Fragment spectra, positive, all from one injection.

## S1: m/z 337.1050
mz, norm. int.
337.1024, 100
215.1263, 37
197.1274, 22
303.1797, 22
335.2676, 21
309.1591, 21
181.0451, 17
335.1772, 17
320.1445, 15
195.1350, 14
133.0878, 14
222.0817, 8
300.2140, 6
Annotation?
Ion formula probably C18H18NaO5+. This ion alone may not settle the call. Much of the strong signal is not assigned to this ion. Eluted at 3.5 min.

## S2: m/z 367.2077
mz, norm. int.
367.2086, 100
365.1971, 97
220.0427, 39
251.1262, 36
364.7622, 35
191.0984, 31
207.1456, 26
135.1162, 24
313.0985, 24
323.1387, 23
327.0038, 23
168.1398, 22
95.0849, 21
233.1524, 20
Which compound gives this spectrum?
Ion formula probably C20H31O6+. This scan alone may not settle the call. Eluted at 3.5 min.

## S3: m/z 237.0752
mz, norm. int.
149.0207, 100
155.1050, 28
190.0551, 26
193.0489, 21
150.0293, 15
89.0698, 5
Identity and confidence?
The ion is C12H13O5+. This scan alone may not settle the call. Much of the strong signal is not assigned to this ion. Eluted at 3.5 min.

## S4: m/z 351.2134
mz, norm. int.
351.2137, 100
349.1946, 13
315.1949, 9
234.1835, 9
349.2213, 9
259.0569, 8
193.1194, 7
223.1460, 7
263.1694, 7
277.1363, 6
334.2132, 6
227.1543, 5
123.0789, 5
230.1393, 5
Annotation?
Ion formula probably C20H31O5+. This scan alone may not settle the call. Eluted at 3.5 min.

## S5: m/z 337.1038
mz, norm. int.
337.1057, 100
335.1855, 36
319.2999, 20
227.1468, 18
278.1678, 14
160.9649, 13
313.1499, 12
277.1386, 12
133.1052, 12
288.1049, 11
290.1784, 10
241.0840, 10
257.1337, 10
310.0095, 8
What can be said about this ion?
Ion formula probably C18H18NaO5+. This ion alone may not settle the call. Eluted at 3.5 min.

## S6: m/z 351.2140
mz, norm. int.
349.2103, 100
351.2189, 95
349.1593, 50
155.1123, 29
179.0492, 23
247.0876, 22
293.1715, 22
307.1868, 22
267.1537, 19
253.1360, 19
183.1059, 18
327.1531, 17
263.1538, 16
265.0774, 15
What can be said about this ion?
Ion formula probably C20H31O5+. This scan alone may not settle the call. Much of the strong signal is not assigned to this ion. Eluted at 3.6 min.

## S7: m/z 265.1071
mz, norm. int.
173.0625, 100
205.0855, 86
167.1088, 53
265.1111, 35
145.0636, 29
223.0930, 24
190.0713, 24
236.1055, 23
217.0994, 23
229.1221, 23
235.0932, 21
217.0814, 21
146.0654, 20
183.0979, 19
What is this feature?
The ion is C14H17O5+. This scan alone may not settle the call. Much of the strong signal is not assigned to this ion. Eluted at 3.6 min.

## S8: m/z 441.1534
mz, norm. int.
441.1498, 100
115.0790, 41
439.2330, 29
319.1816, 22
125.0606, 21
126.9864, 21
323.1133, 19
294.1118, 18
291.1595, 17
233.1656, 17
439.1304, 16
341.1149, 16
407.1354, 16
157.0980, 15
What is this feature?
Ion formula probably C22H26NaO8+. This scan alone may not settle the call. Eluted at 3.6 min.

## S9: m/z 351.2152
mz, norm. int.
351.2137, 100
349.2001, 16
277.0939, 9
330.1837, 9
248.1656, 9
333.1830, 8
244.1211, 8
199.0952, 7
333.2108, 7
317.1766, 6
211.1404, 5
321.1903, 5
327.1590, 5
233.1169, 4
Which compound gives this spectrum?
The ion is C20H31O5+. This scan alone may not settle the call. Eluted at 3.6 min.

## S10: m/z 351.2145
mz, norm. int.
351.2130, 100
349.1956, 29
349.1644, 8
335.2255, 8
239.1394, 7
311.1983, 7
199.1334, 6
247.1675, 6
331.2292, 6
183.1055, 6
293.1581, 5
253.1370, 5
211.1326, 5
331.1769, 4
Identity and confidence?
The ion is C20H31O5+. This scan alone may not settle the call. Eluted at 3.6 min.

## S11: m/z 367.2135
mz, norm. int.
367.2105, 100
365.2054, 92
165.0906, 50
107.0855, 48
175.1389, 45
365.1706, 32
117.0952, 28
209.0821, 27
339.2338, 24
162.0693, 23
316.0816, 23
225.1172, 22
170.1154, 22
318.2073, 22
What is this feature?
Ion formula probably C20H31O6+. This scan alone may not settle the call. Much of the strong signal is not assigned to this ion. Eluted at 3.6 min.

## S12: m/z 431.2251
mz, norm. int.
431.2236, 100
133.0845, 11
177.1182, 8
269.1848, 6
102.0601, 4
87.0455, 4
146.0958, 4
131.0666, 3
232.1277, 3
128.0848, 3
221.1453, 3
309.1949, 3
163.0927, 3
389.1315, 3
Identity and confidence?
Ion formula probably C19H36NaO9+. This ion alone may not settle the call. Eluted at 3.7 min.

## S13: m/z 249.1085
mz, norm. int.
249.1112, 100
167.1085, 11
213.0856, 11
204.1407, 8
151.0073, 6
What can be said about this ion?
The ion is C12H18NaO4+. This scan alone may not settle the call. Eluted at 3.7 min.

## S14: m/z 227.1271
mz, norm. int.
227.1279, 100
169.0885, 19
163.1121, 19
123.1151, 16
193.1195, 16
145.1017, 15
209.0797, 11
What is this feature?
The ion is C12H19O4+. This scan alone may not settle the call. Eluted at 3.7 min.

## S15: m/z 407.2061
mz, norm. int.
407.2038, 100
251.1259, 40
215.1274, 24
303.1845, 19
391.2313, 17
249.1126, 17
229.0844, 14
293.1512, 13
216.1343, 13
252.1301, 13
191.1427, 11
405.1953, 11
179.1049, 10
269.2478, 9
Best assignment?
Ion formula probably C22H31O7+. This scan alone may not settle the call. Confidence 0.71. Eluted at 3.7 min.
Assigned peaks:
  179.1049 C11H15O2+
  191.1427 C13H19O+
  215.1274 C11H19O4+
  229.0844 C14H13O3+
  249.1126 C14H17O4+
  251.1259 C14H19O4+
  293.1512 C20H21O2+
  407.2038 precursor

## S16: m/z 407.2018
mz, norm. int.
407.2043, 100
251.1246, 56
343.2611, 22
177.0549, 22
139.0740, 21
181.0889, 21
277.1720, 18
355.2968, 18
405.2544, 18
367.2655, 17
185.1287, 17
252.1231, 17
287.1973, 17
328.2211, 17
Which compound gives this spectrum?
Ion formula probably C22H31O7+. This scan alone may not settle the call. Much of the strong signal is not assigned to this ion. Eluted at 3.7 min.

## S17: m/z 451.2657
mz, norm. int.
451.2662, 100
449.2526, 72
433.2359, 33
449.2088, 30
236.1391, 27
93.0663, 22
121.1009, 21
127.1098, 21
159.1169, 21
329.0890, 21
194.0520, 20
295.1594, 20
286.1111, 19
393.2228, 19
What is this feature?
Fragments with one fitting formula: 159.1169 C12H15+, 121.1009 C9H13+. Eluted at 3.9 min.

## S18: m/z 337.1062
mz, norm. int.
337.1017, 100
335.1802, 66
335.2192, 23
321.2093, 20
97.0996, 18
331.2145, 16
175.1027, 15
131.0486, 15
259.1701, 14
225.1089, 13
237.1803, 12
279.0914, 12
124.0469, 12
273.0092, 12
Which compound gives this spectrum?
Ion formula probably C18H18NaO5+. This ion alone may not settle the call. Much of the strong signal is not assigned to this ion. Eluted at 3.9 min.

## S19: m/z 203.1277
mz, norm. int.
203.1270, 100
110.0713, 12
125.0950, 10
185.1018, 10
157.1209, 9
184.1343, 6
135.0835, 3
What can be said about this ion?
Ion formula probably C10H19O4+. Confidence 0.80. Eluted at 3.9 min.
Possible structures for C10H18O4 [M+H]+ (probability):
  2-methoxycarbonyl-3-methyl-2-propan-2-ylbutanoic acid, COC(=O)C(C(=O)O)(C(C)C)C(C)C: 11%
  not listed: 89%
Assigned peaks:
  125.0950 C8H13O+ (loss of C2H6O3)
  157.1209 C9H17O2+ (loss of CH2O2)
  203.1270 precursor

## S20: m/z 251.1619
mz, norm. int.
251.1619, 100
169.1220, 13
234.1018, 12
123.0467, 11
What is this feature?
The ion is C13H24NaO3+. This scan alone may not settle the call. Eluted at 3.9 min.

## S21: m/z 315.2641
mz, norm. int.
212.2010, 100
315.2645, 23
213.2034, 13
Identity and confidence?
[M+H]+ of C17H34N2O3; best candidate, uncertain: 2-[3-(decanoylamino)propyl-dimethylazaniumyl]acetate, CCCCCCCCCC(=O)NCCC[N+](C)(C)CC(=O)[O-]. Confidence 0.54. Eluted at 4.0 min.
Possible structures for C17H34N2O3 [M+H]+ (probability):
  2-[3-(decanoylamino)propyl-dimethylazaniumyl]acetate, CCCCCCCCCC(=O)NCCC[N+](C)(C)CC(=O)[O-]: 54%
  not listed: 46%
Assigned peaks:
  212.2010 C13H26NO+
  315.2645 precursor

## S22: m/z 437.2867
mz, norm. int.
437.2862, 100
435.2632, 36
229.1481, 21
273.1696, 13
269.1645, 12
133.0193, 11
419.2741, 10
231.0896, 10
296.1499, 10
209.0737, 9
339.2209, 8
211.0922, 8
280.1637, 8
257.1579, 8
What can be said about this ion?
Precursor loses H2O to 419.2741. Eluted at 4.0 min.

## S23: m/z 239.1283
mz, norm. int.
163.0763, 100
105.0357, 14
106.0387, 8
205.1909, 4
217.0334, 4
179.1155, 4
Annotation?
Ion C13H19O4+, likely [M+H]+ of C13H18O4; structure open. Class: Benzene and substituted derivatives. This scan alone may not settle the call. Confidence 0.90. Eluted at 4.0 min.
Possible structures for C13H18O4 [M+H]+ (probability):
  1-(2-hydroxypropoxy)propan-2-yl benzoate, CC(O)COCC(C)OC(=O)c1ccccc1: 16%
  1-(1-hydroxypropan-2-yloxy)propan-2-yl benzoate, CC(CO)OCC(C)OC(=O)c1ccccc1: 7%
  2-(2-hydroxypropoxy)propyl benzoate, CC(O)COC(C)COC(=O)c1ccccc1: 7%
  3-(3-hydroxypropoxy)propyl benzoate, O=C(OCCCOCCCO)c1ccccc1: 5%
  2-(1-hydroxypropan-2-yloxy)propyl benzoate, CC(CO)OC(C)COC(=O)c1ccccc1: 4%
  not listed: 61%
Assigned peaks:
  163.0763 C10H11O2+ (loss of C3H8O2)

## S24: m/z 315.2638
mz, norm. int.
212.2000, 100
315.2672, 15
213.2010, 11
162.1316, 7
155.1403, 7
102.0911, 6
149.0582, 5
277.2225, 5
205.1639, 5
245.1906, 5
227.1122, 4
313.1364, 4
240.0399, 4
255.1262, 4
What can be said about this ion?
[M+H]+ of C17H34N2O3; best candidate, uncertain: 2-[3-(decanoylamino)propyl-dimethylazaniumyl]acetate, CCCCCCCCCC(=O)NCCC[N+](C)(C)CC(=O)[O-]. This scan alone may not settle the call. Confidence 0.62. Eluted at 4.0 min.
Possible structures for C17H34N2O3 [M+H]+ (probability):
  2-[3-(decanoylamino)propyl-dimethylazaniumyl]acetate, CCCCCCCCCC(=O)NCCC[N+](C)(C)CC(=O)[O-]: 62%
  not listed: 38%
Assigned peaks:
  102.0911 C5H12NO+
  149.0582 C9H9O2+
  212.2000 C13H26NO+
  315.2672 precursor

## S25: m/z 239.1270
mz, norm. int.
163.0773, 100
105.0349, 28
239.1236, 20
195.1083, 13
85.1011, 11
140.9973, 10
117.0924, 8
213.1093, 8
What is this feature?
The ion is C13H19O4+. This scan alone may not settle the call. Much of the strong signal is not assigned to this ion. Eluted at 4.1 min.

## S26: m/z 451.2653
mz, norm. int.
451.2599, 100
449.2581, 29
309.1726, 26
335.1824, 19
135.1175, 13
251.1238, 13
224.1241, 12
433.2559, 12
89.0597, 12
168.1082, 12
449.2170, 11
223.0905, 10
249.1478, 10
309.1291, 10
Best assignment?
Precursor loses H2O to 433.2559. Fragments with one fitting formula: 135.1175 C10H15+, 89.0597 C4H9O2+. Possible markers: 89.0597 (polyethylene glycol unit). Eluted at 4.1 min.

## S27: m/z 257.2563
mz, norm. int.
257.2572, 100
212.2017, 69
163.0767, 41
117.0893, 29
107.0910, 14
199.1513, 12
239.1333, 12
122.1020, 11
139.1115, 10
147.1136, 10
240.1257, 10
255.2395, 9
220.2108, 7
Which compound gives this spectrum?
Ion formula probably C15H33N2O+. This scan alone may not settle the call. Eluted at 4.1 min.

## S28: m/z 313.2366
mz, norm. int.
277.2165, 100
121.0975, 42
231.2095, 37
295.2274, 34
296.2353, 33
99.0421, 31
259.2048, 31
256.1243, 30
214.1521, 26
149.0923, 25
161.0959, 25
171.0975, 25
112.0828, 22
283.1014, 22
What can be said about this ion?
Ion C18H33O4+, likely [M+H]+ of C18H32O4; structure open. Much of the strong signal is not assigned to this ion. Eluted at 4.2 min.

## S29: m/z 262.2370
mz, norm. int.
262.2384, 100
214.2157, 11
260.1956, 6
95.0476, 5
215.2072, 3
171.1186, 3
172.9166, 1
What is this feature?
Ion formula probably C14H32NO3+. Eluted at 4.2 min.

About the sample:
Source: Homo sapiens
Instrument: maXis
Preparation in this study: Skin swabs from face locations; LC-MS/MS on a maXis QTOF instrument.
Time: day 14, 0 hours after use
Treatment: Colgate facial cleanser
Material: facial skin swab
Study: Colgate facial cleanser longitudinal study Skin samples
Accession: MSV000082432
